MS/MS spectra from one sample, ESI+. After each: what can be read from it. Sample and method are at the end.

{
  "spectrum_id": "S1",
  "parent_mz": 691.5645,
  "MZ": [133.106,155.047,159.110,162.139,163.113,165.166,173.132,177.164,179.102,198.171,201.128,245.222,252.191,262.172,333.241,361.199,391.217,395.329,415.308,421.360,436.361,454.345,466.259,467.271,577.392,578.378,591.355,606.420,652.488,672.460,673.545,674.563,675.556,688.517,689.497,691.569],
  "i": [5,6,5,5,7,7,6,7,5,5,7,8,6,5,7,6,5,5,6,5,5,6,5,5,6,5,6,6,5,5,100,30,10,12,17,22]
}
Peaks explained: 333.241 C21H33O3+, 177.164 C13H21+, 173.132 C13H17+. Best ion formula, uncertain: C46H75O4+. Retention 602 s.

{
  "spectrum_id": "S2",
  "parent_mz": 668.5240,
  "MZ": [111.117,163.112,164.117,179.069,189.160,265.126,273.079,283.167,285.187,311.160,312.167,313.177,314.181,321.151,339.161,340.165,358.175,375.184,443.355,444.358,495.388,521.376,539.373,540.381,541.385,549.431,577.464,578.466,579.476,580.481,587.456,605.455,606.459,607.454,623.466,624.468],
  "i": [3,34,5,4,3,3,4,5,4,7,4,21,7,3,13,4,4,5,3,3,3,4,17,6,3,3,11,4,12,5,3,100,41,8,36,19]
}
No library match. Formula: undetermined. Losses from the precursor: C2H7N to 623.466. Small ions: 163.112 C11H15O+. Retention 604 s.

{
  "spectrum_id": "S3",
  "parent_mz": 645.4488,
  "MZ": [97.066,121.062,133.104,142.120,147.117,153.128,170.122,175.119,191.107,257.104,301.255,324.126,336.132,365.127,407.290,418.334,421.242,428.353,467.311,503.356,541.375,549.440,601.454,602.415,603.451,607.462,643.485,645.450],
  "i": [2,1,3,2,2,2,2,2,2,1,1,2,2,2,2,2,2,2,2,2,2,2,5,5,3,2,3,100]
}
Best ion formula, uncertain: C40H62NaO5+. Another ion of the same compound would help confirm this. Retention 604 s.

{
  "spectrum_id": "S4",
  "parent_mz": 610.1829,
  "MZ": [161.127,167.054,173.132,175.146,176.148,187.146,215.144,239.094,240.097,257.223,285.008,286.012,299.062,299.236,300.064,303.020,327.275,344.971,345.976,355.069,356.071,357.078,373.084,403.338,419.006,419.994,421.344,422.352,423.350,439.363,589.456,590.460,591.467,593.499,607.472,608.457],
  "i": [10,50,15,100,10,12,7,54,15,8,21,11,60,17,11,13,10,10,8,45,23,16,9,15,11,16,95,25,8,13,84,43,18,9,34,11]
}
Likely siloxane background ion. A better scan would help confirm this. Retention 607 s.

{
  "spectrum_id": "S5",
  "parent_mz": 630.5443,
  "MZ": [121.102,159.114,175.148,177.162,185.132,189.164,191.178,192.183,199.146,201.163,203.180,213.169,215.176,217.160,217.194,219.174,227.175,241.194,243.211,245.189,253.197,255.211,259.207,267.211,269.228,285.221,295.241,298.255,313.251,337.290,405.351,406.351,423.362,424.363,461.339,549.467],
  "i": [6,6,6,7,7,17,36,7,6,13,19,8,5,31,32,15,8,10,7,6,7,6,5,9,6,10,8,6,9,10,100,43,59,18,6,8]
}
Likely formula C40H68O4 ([M+NH4]+, ion C40H72NO4+). Some main peaks are unassigned, so the spectrum may be mixed. Retention 609 s.

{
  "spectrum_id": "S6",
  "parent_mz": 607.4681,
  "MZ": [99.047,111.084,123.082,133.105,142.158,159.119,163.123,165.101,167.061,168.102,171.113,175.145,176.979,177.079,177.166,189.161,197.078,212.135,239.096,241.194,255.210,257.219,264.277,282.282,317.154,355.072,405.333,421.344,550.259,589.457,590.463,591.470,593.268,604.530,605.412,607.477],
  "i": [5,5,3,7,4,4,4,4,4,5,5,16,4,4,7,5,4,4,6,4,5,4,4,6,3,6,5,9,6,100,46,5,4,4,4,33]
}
Main product ions: 589.457 C38H62NaO3+, 421.344 C28H46NaO+, 405.333 C24H46NaO3+, 255.210 C19H27+, 197.078 C8H14NaO4+. Best ion formula, uncertain: C38H64NaO4+. Retention 609 s.

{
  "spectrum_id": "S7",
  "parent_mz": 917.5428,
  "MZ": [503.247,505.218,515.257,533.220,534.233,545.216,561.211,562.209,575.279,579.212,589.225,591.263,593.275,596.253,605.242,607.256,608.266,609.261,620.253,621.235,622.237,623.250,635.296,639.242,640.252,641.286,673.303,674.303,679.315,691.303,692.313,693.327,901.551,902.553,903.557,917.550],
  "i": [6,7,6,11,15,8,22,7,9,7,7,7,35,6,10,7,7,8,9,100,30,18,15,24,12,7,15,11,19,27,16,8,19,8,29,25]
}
Likely formula C55H72N4O8 ([M+H]+, ion C55H73N4O8+). A better scan would help confirm this. Retention 611 s.

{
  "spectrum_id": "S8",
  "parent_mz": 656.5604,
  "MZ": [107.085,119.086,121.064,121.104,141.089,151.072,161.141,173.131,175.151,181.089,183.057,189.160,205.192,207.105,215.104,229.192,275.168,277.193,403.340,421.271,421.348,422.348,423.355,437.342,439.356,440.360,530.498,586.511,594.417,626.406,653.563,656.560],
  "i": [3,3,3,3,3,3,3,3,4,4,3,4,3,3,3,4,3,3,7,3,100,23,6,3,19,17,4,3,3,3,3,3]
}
Ion formula C42H74NO4+; adduct and structure open. A better scan would help confirm this. Some main peaks are unassigned, so the spectrum may be mixed. Retention 613 s.

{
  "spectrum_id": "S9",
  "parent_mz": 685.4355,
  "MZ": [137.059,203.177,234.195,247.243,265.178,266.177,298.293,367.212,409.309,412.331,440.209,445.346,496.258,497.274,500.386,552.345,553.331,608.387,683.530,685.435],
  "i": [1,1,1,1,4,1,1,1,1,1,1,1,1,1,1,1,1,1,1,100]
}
Best ion formula, uncertain: C42H63NaO4P+. Another ion of the same compound would help confirm this. Retention 615 s.

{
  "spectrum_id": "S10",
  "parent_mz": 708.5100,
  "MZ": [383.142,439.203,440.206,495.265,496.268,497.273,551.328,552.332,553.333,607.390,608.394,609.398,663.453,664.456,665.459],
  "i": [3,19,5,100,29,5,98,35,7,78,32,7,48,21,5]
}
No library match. Ranked ion formulas (unconfirmed): C37H76NO7P2+ (87% of fragment height). Losses from the precursor: C2H7N to 663.453. Retention 617 s.

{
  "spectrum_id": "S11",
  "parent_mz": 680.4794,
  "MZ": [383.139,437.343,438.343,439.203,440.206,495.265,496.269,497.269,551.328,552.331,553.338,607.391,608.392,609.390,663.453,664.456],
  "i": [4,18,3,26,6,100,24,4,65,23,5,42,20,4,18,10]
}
[M+NH4]+ of C42H63O4P, probably Tris(2,4-di-tert-butylphenyl)phosphate, CC(C)(C)c1ccc(OP(=O)(Oc2ccc(C(C)(C)C)cc2C(C)(C)C)Oc2ccc(C(C)(C)C)cc2C(C)(C)C)c(C(C)(C)C)c1. Retention 617 s.
Candidates for C42H63O4P [M+NH4]+, with the chance of each: Tris(2,4-di-tert-butylphenyl)phosphate, CC(C)(C)c1ccc(OP(=O)(Oc2ccc(C(C)(C)C)cc2C(C)(C)C)Oc2ccc(C(C)(C)C)cc2C(C)(C)C)c(C(C)(C)C)c1 (83%) | something else (17%)

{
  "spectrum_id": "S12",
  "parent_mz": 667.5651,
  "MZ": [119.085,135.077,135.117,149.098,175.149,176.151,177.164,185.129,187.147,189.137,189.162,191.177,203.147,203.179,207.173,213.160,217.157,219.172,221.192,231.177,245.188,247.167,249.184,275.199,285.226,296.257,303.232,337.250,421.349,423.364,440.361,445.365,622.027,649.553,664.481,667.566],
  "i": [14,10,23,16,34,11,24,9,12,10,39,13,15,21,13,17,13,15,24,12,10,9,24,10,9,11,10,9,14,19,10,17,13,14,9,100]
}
Best ion formula, uncertain: C44H75O4+. Retention 622 s.

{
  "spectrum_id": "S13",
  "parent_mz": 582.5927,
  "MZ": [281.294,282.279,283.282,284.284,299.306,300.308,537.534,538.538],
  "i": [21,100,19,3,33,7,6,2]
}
Likely N-[2-(hexadecanoylamino)ethyl]octadecanamide, CCCCCCCCCCCCCCCCCC(=O)NCCNC(=O)CCCCCCCCCCCCCCC or a close isomer (C36H72N2O2, [M+NH4]+). Retention 625 s.
Candidates for C36H72N2O2 [M+NH4]+, with the chance of each: N-[2-(hexadecanoylamino)ethyl]octadecanamide, CCCCCCCCCCCCCCCCCC(=O)NCCNC(=O)CCCCCCCCCCCCCCC (71%) | something else (29%)

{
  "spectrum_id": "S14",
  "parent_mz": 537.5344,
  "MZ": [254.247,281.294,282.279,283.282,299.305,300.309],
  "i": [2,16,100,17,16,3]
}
[M+H]+ of C34H68N2O2; a weak lead is N-[2-(hexadecanoylamino)ethyl]hexadecanamide, CCCCCCCCCCCCCCCC(=O)NCCNC(=O)CCCCCCCCCCCCCCC or something close to it. Likely class: Fatty Acyls. Retention 625 s.
Candidates for C34H68N2O2 [M+H]+, with the chance of each: N-[2-(hexadecanoylamino)ethyl]hexadecanamide, CCCCCCCCCCCCCCCC(=O)NCCNC(=O)CCCCCCCCCCCCCCC (68%) | something else (32%)

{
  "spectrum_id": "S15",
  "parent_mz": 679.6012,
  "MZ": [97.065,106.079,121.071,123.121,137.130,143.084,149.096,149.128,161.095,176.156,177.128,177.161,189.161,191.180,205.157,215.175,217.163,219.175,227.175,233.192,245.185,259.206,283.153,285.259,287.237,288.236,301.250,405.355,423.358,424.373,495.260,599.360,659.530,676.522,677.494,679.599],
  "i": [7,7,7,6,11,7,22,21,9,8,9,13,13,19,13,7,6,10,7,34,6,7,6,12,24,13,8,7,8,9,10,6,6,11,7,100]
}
Best ion formula, uncertain: C46H79O3+. A better scan would help confirm this. Retention 627 s.

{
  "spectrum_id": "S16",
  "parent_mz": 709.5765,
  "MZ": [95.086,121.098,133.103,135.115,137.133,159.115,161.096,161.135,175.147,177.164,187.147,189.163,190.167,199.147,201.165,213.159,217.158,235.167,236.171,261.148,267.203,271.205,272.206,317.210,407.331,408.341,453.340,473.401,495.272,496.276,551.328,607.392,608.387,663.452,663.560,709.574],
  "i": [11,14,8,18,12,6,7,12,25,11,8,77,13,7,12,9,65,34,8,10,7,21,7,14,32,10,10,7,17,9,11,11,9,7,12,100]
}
Likely formula C46H76O5 ([M+H]+, ion C46H77O5+). Retention 629 s.
Candidates for C46H76O5 [M+H]+, with the chance of each: CCCCCCCCCCCCCCCC(=O)OC1CCC2(C)C(CCC3(C)C2C(=O)C=C2C4CC(C)(C(=O)O)CCC4(C)CCC23C)C1(C)C (47%) | something else (53%)

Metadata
Organism: Atta texana
Acquired on: maXis
This injection: method: C18 reversed phase LC, maXis Q-TOF, ESI positive; setting: trash location TB; extract: dichloromethane-methanol (2:1); material: ant trash material
Title: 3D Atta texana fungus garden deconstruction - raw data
